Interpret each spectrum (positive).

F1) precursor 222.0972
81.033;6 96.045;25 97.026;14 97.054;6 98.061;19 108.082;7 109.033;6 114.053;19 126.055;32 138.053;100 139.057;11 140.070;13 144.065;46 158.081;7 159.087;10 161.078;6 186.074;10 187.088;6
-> Tentatively N-acetylglucosamine, CC(=O)NC1C(O)OC(CO)C(O)C1O or a related isomer (C8H15NO6, [M+H]+). Elutes at 0.3 min.
Ranked candidates for C8H15NO6 [M+H]+: N-acetylglucosamine, CC(=O)NC1C(O)OC(CO)C(O)C1O (30%) | N-Acetyl-D-Mannosamine, CC(=O)NC(C=O)C(O)C(O)C(O)CO (21%) | other (49%)
Peak formulas, by exact mass: 158.081 = C7H12NO3+ loss of CH2O2 + H2O | 140.070 = C7H10NO2+ loss of CH6O4 | 126.055 = C6H8NO2+ loss of C2H8O4 | 108.082 = C7H10N+ | 98.061 = C5H8NO+ | 96.045 = C5H6NO+ | 81.033 = C5H5O+

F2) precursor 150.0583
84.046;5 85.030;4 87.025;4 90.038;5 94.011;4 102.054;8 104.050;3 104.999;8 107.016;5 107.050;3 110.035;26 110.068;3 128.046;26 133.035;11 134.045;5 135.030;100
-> Ion formula C5H12NO2S+; adduct and structure open. This scan alone may not settle the call. Some main peaks are unassigned, so the spectrum may be mixed. Elutes at 0.3 min.

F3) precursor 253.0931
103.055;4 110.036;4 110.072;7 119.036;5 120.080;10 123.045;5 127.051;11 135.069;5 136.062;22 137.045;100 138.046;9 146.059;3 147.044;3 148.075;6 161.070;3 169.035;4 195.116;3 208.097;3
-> Ion C10H13N4O4+, likely [M+H]+ of C10H12N4O4; structure open. This scan alone may not settle the call. Elutes at 0.4 min.
Ranked candidates for C10H12N4O4 [M+H]+: Deoxyinosine, O=c1[nH]cnc2c1ncn2C1CC(O)C(CO)O1 (23%) | O=c1[nH]cnc2c1ncn2C1OC(CO)CC1O (10%) | O=c1[nH]cnc2c1ncn2C1COC(CO)C1O (6%) | other (61%)
Peak formulas, by exact mass: 137.045 = C5H5N4O+ | 136.062 = C4H10NO4+ | 127.051 = C5H7N2O2+ | 123.045 = C7H7O2+ | 110.072 = C5H8N3+ | 110.036 = C4H4N3O+

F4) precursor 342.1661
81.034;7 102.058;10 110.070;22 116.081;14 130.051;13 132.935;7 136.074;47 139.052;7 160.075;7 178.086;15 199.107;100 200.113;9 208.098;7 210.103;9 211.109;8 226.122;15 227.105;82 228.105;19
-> Best ion formula, uncertain: C15H24N3O6+. This scan alone may not settle the call. Elutes at 0.4 min.
Ranked candidates for C15H23N3O6 [M+H]+: Pro-Glu-Pro, O=C(O)CCC(NC(=O)C1CCCN1)C(=O)N1CCCC1C(=O)O (10%) | Glu-Pro-Pro, NC(CCC(=O)O)C(=O)N1CCCC1C(=O)N1CCCC1C(=O)O (4%) | other (86%)
Peak formulas, by exact mass: 228.105 = C14H14NO2+ | 227.105 = C10H15N2O4+ | 211.109 = C10H15N2O3+ | 210.103 = C13H12N3+ | 208.098 = C11H14NO3+ | 199.107 = C9H15N2O3+ | 178.086 = C10H12NO2+ | 160.075 = C10H10NO+ | 139.052 = C6H7N2O2+ | 130.051 = C5H8NO3+ | 81.034 = C5H5O+

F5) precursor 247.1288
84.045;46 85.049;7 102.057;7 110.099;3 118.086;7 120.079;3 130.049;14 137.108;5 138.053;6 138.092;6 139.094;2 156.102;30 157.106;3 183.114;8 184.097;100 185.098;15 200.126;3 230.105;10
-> [M+H]+ of C10H18N2O5; best candidate, uncertain: gamma-glutamylvaline, CC(C)C(NC(=O)CCC(N)C(=O)O)C(=O)O. Likely class: Carboxylic acids and derivatives. Elutes at 0.4 min.
Ranked candidates for C10H18N2O5 [M+H]+: gamma-glutamylvaline, CC(C)C(NC(=O)CCC(N)C(=O)O)C(=O)O (53%) | 2-amino-5-[[(1S)-1-carboxybutyl]amino]-5-oxopentanoic acid, CCCC(NC(=O)CCC(N)C(=O)O)C(=O)O (4%) | H-glu-val-oh, CC(C)C(NC(=O)C(N)CCC(=O)O)C(=O)O (3%) | other (40%)
Peak formulas, by exact mass: 230.105 = C10H16NO5+ loss of NH3 | 184.097 = C9H14NO3+ loss of CH5NO2 | 183.114 = C9H15N2O2+ loss of CH2O2 + H2O | 156.102 = C8H14NO2+ loss of C2H5NO3 | 138.092 = C8H12NO+ | 137.108 = C8H13N2+ | 130.049 = C5H8NO3+ | 118.086 = C5H12NO2+ | 102.057 = C4H8NO2+ | 84.045 = C4H6NO+

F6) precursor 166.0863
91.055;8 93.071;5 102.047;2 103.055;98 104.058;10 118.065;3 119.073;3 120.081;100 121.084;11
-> [M+H]+ of C9H11NO2; best candidate, uncertain: Phenylalanine, NC(Cc1ccccc1)C(=O)O. Elutes at 0.4 min.
Ranked candidates for C9H11NO2 [M+H]+: Phenylalanine, NC(Cc1ccccc1)C(=O)O (67%) | other (33%)
Peak formulas, by exact mass: 120.081 = C8H10N+ loss of CH2O2 | 103.055 = C8H7+ loss of CH5NO2 | 93.071 = C7H9+ loss of C2H3NO2 | 91.055 = C7H7+ loss of C2H5NO2

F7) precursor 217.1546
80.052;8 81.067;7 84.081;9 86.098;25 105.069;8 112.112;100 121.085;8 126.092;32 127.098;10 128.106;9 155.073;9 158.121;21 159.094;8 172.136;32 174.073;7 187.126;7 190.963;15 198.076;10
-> Ion formula C10H21N2O3+; adduct and structure open. Likely class: Carboxylic acids and derivatives. This scan alone may not settle the call. Elutes at 0.4 min.
Ranked candidates for C10H20N2O3 [M+H]+: CC(C)CC(NC(C)CC(N)=O)C(=O)O (6%) | CCC(C)C(NC(C)CC(N)=O)C(=O)O (4%) | other (90%)
Peak formulas, by exact mass: 128.106 = C7H14NO+ loss of C3H7NO2 | 126.092 = C7H12NO+ loss of C3H9NO2 | 121.085 = C5H13O3+ loss of C5H8N2 | 112.112 = C7H14N+ | 105.069 = C8H9+ | 86.098 = C5H12N+ | 84.081 = C5H10N+ | 80.052 = C5H6N+

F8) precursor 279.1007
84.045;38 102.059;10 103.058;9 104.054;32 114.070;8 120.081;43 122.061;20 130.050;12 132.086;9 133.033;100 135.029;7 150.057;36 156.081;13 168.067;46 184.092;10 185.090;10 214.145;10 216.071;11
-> [M+H]+ of C10H18N2O5S, probably gamma-Glutamylmethionine, CSCCC(NC(=O)CCC(N)C(=O)O)C(=O)O. Elutes at 0.5 min.
Ranked candidates for C10H18N2O5S [M+H]+: gamma-Glutamylmethionine, CSCCC(NC(=O)CCC(N)C(=O)O)C(=O)O (73%) | other (27%)
Peak formulas, by exact mass: 216.071 = C9H14NO3S+ loss of CH5NO2 | 168.067 = C8H10NO3+ | 150.057 = C8H8NO2+ | 135.029 = C4H7O5+ | 133.033 = C5H9O2S+ (piece *C(CCSC)C(=O)O) | 132.086 = C6H14NS+ | 130.050 = C5H8NO3+ (piece *C(=O)CCC(N)C(=O)O) | 122.061 = C7H8NO+ | 120.081 = C8H10N+ | 104.054 = C4H10NS+ | 103.058 = C5H11S+ | 84.045 = C4H6NO+

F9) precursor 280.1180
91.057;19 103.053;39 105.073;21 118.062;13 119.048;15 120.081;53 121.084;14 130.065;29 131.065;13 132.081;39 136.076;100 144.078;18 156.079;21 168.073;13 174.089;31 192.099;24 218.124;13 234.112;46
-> Best ion formula, uncertain: C14H18NO5+. This scan alone may not settle the call. Elutes at 0.5 min.
Peak formulas, by exact mass: 234.112 = C13H16NO3+ loss of CH2O2 | 136.076 = C8H10NO+ | 132.081 = C9H10N+ | 130.065 = C9H8N+ | 120.081 = C8H10N+ | 119.048 = C8H7O+

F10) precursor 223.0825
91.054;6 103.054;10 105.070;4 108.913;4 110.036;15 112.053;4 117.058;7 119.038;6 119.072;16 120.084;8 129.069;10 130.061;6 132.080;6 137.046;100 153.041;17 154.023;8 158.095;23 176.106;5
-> Best ion formula, uncertain: C9H11N4O3+. Elutes at 0.6 min.
Ranked candidates for C9H10N4O3 [M+H]+: 9-[(2R,4S)-4-(hydroxymethyl)oxetan-2-yl]-1H-purin-6-one, O=c1[nH]cnc2c1ncn2C1CC(CO)O1 (15%) | 9-[(2R,4S)-4-hydroxyoxolan-2-yl]-1H-purin-6-one, O=c1[nH]cnc2c1ncn2C1CC(O)CO1 (3%) | other (82%)
Peak formulas, by exact mass: 153.041 = C5H5N4O2+ loss of C4H6O | 137.046 = C5H5N4O+ loss of C4H6O2 | 130.061 = C4H8N3O2+ loss of C5H3NO | 110.036 = C4H4N3O+ | 91.054 = C7H7+

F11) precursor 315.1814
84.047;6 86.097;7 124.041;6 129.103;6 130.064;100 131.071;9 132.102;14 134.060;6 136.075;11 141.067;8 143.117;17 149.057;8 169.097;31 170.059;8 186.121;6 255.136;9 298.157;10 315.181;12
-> Ion C17H23N4O2+, likely [M+H]+ of C17H22N4O2; structure open. This scan alone may not settle the call. Elutes at 0.7 min.
Peak formulas, by exact mass: 315.181 = C17H23N4O2+ (precursor) | 298.157 = C17H20N3O2+ loss of NH3 | 169.097 = C8H13N2O2+ | 141.067 = C6H9N2O2+ | 134.060 = C8H8NO+ | 132.102 = C6H14NO2+ | 130.064 = C9H8N+ | 129.103 = C6H13N2O+ | 124.041 = C6H6NO2+ | 86.097 = C5H12N+

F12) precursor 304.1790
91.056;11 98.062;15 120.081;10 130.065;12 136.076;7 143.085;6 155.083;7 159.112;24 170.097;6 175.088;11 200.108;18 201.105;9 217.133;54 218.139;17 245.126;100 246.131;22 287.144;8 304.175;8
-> Likely N=C(N)NCCCC1NC(=O)C(Cc2ccccc2)NC1=O or a close isomer (C15H21N5O2, [M+H]+). Likely class: Carboxylic acids and derivatives. Elutes at 0.8 min.
Ranked candidates for C15H21N5O2 [M+H]+: N=C(N)NCCCC1NC(=O)C(Cc2ccccc2)NC1=O (75%) | other (25%)
Peak formulas, by exact mass: 201.105 = C12H13N2O+ | 200.108 = C13H14NO+ | 175.088 = C10H11N2O+ | 170.097 = C12H12N+ | 155.083 = C7H11N2O2+ | 136.076 = C8H10NO+ | 130.065 = C9H8N+ | 120.081 = C8H10N+ | 98.062 = C5H8NO+ | 91.056 = C7H7+

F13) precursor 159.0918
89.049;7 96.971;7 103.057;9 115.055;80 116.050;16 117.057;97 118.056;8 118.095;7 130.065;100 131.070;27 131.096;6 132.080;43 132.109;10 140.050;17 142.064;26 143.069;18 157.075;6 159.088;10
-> Ion C10H11N2+, likely [M+H]+ of C10H10N2; structure open. Likely class: Indoles and derivatives. This scan alone may not settle the call. Elutes at 0.9 min.
Ranked candidates for C10H10N2 [M+H]+: 1,2,3,4-tetrahydropyrrolo[2,3-b]indole, c1ccc2c3c([nH]c2c1)NCC3 (35%) | 3-(aziridin-2-yl)-1H-indole, c1ccc2c(C3CN3)c[nH]c2c1 (13%) | 2-(1H-indol-3-yl)ethanimine, N=CCc1c[nH]c2ccccc12 (7%) | other (45%)
Peak formulas, by exact mass: 132.080 = C9H10N+ loss of HCN | 130.065 = C9H8N+ loss of CH3N | 116.050 = C8H6N+ loss of C2H5N | 115.055 = C9H7+ loss of CH4N2

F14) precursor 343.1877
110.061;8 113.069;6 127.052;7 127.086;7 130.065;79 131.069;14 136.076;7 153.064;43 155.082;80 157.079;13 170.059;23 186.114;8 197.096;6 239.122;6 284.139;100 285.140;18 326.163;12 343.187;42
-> Tentatively NC(N)=NCCCC1NC(=O)C(Cc2c[nH]c3ccccc23)NC1=O or a related isomer (C17H22N6O2, [M+H]+). Likely class: Indoles and derivatives. Elutes at 0.9 min.
Ranked candidates for C17H22N6O2 [M+H]+: NC(N)=NCCCC1NC(=O)C(Cc2c[nH]c3ccccc23)NC1=O (52%) | other (48%)
Peak formulas, by exact mass: 343.187 = C17H23N6O2+ (precursor) | 326.163 = C17H20N5O2+ loss of NH3 | 284.139 = C16H18N3O2+ loss of CH5N3 | 239.122 = C15H15N2O+ | 155.082 = C7H11N2O2+ | 136.076 = C8H10NO+ | 130.065 = C9H8N+ | 127.052 = C5H7N2O2+ | 110.061 = C6H8NO+

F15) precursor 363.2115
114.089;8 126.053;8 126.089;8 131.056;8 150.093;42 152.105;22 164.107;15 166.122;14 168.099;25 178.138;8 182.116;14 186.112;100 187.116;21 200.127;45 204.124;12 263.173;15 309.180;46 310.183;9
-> Ion C16H31N2O7+, likely [M+H]+ of C16H30N2O7; structure open. Elutes at 1.0 min.
Peak formulas, by exact mass: 204.124 = C9H18NO4+ | 200.127 = C10H18NO3+ | 186.112 = C9H16NO3+ | 166.122 = C10H16NO+ | 164.107 = C10H14NO+ | 150.093 = C9H12NO+

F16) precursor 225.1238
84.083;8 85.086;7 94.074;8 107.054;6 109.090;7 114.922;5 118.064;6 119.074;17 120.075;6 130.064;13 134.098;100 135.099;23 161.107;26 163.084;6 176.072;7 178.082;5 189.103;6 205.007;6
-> Best ion formula, uncertain: C11H17N2O3+. Elutes at 1.1 min.
Peak formulas, by exact mass: 189.103 = C11H13N2O+ loss of 2 H2O | 176.072 = C10H10NO2+ loss of CH7NO | 161.107 = C10H13N2+ loss of CH2O2 + H2O | 134.098 = C9H12N+ loss of C2H5NO3

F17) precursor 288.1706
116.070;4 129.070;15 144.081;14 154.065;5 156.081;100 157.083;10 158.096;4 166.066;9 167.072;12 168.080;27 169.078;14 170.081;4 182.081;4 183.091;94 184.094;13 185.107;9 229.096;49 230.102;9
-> Best ion formula, uncertain: C16H22N3O2+. Elutes at 2.0 min.
Peak formulas, by exact mass: 185.107 = C12H13N2+ | 183.091 = C12H11N2+ | 169.078 = C11H9N2+ | 168.080 = C12H10N+ | 158.096 = C11H12N+ | 156.081 = C11H10N+ | 154.065 = C11H8N+ | 144.081 = C10H10N+ | 129.070 = C10H9+ | 116.070 = C5H10NO2+

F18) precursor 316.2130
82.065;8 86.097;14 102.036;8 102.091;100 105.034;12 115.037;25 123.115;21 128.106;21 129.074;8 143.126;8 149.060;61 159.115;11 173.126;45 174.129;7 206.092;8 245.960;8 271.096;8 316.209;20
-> Ion C16H30NO5+, likely [M+H]+ of C16H29NO5; structure open. This scan alone may not settle the call. Elutes at 2.1 min.
Ranked candidates for C16H29NO5 [M+H]+: COC(=O)CCC(=O)OCCN1C(C)(C)CC(O)CC1(C)C (9%) | CC1(C)CC(OC(=O)CCCC(=O)O)CC(C)(C)N1CCO (in silico) (3%) | other (88%)
Peak formulas, by exact mass: 149.060 = C9H9O2+ | 105.034 = C7H5O+ | 102.091 = C5H12NO+ | 102.036 = C7H4N+ | 86.097 = C5H12N+ | 82.065 = C5H8N+

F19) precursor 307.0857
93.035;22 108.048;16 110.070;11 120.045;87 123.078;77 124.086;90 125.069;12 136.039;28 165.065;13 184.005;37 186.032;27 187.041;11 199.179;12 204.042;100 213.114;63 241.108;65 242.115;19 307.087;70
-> [M+H]+ of C13H14N4O3S; best candidate, uncertain: Cc1cc(C)nc(NS(=O)(=O)c2ccc(NC=O)cc2)n1. Likely class: Benzene and substituted derivatives. Elutes at 2.6 min.
Ranked candidates for C13H14N4O3S [M+H]+: Cc1cc(C)nc(NS(=O)(=O)c2ccc(NC=O)cc2)n1 (69%) | other (31%)
Peak formulas, by exact mass: 307.087 = C13H15N4O3S+ (precursor) | 241.108 = C13H13N4O+ loss of H2O2S | 213.114 = C12H13N4+ loss of CH2O3S | 204.042 = C9H6N3O3+ | 187.041 = C11H7O3+ | 136.039 = C7H6NO2+ | 124.086 = C6H10N3+ | 120.045 = C7H6NO+ | 108.048 = C3H10NOS+ | 93.035 = C6H5O+

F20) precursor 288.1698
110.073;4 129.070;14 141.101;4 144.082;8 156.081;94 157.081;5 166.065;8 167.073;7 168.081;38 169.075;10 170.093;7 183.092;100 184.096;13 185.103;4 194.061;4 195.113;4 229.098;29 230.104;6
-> Best ion formula, uncertain: C16H22N3O2+. Elutes at 2.6 min.
Peak formulas, by exact mass: 229.098 = C13H13N2O2+ loss of C3H9N | 195.113 = C10H15N2O2+ loss of C6H7N | 183.092 = C12H11N2+ | 170.093 = C7H12N3O2+ | 169.075 = C11H9N2+ | 168.081 = C12H10N+ | 156.081 = C11H10N+ | 144.082 = C10H10N+ | 129.070 = C10H9+ | 110.073 = C5H8N3+

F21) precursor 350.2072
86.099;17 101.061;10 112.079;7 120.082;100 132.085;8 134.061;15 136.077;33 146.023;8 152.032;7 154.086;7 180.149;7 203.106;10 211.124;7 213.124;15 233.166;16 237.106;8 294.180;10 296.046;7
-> Ion C18H28N3O4+, likely [M+H]+ of C18H27N3O4; structure open. This scan alone may not settle the call. Elutes at 2.7 min.
Ranked candidates for C18H27N3O4 [M+H]+: Phe-Leu-Ala, CC(C)CC(NC(=O)C(N)Cc1ccccc1)C(=O)NC(C)C(=O)O (11%) | Phe-Ala-Ile, CCC(C)C(NC(=O)C(C)NC(=O)C(N)Cc1ccccc1)C(=O)O (6%) | Phe-Ile-Ala, CCC(C)C(NC(=O)C(N)Cc1ccccc1)C(=O)NC(C)C(=O)O (5%) | other (78%)
Peak formulas, by exact mass: 294.180 = C15H24N3O3+ loss of C3H4O | 237.106 = C15H13N2O+ | 233.166 = C14H21N2O+ | 213.124 = C10H17N2O3+ | 180.149 = C10H18N3+ | 154.086 = C8H12NO2+ | 136.077 = C8H10NO+ | 134.061 = C8H8NO+ | 120.082 = C8H10N+ | 101.061 = C5H9O2+

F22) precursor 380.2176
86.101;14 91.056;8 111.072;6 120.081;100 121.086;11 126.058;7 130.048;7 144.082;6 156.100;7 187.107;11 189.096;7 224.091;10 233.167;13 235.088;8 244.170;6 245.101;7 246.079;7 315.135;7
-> Best ion formula, uncertain: C19H30N3O5+. This scan alone may not settle the call. Elutes at 2.7 min.
Ranked candidates for C19H29N3O5 [M+H]+: Phe-Thr-Ile, CCC(C)C(NC(=O)C(NC(=O)C(N)Cc1ccccc1)C(C)O)C(=O)O (13%) | Phe-Thr-Leu, CC(C)CC(NC(=O)C(NC(=O)C(N)Cc1ccccc1)C(C)O)C(=O)O (6%) | Leu-Phe-Thr, CC(C)CC(N)C(=O)NC(Cc1ccccc1)C(=O)NC(C(=O)O)C(C)O (6%) | Phe-Ile-Thr, CCC(C)C(NC(=O)C(N)Cc1ccccc1)C(=O)NC(C(=O)O)C(C)O (5%) | Leu-Thr-Phe, CC(C)CC(N)C(=O)NC(C(=O)NC(Cc1ccccc1)C(=O)O)C(C)O (4%) | other (66%)
Peak formulas, by exact mass: 244.170 = C16H22NO+ | 233.167 = C14H21N2O+ | 144.082 = C10H10N+ | 120.081 = C8H10N+ | 91.056 = C7H7+

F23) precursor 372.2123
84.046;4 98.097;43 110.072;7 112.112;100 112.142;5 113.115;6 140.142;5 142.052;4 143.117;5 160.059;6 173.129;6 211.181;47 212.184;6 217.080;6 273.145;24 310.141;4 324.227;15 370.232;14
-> Small ions: 112.112 C7H14N+, 98.097 C6H12N+. Elutes at 2.8 min.

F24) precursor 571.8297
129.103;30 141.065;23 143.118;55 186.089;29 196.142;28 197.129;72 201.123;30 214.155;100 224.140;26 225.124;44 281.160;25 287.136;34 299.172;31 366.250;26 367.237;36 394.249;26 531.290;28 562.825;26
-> Not annotated. Elutes at 2.8 min.

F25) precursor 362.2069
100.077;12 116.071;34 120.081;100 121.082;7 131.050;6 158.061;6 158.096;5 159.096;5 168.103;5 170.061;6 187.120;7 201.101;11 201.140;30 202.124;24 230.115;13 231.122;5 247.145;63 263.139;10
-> Tentatively Val-Phe-Pro, CC(C)C(N)C(=O)NC(Cc1ccccc1)C(=O)N1CCCC1C(=O)O or a related isomer (C19H27N3O4, [M+H]+). Likely class: Carboxylic acids and derivatives. Elutes at 2.9 min.
Ranked candidates for C19H27N3O4 [M+H]+: Val-Phe-Pro, CC(C)C(N)C(=O)NC(Cc1ccccc1)C(=O)N1CCCC1C(=O)O (7%) | Phe-Val-Pro, CC(C)C(NC(=O)C(N)Cc1ccccc1)C(=O)N1CCCC1C(=O)O (5%) | other (88%)
Peak formulas, by exact mass: 263.139 = C14H19N2O3+ loss of C5H9NO | 247.145 = C14H19N2O2+ | 230.115 = C9H16N3O4+ | 202.124 = C13H16NO+ | 201.140 = C13H17N2+ | 170.061 = C11H8NO+ | 168.103 = C9H14NO2+ | 158.096 = C11H12N+ | 158.061 = C10H8NO+ | 131.050 = C9H7O+ | 120.081 = C8H10N+ | 116.071 = C5H10NO2+ | 100.077 = C5H10NO+

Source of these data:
Sample origin: Mus musculus
MS platform: impact
Sample: method: C18 RP-UHPLC, Bruker Maxis Impact, positive ESI; material: caecum tissue; health: healthy; extract: methanol-water (1:1)
Project: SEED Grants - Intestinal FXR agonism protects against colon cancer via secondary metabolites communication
Tags: SEED Grants, Mouse, GNPS, Metabolomics
Accession: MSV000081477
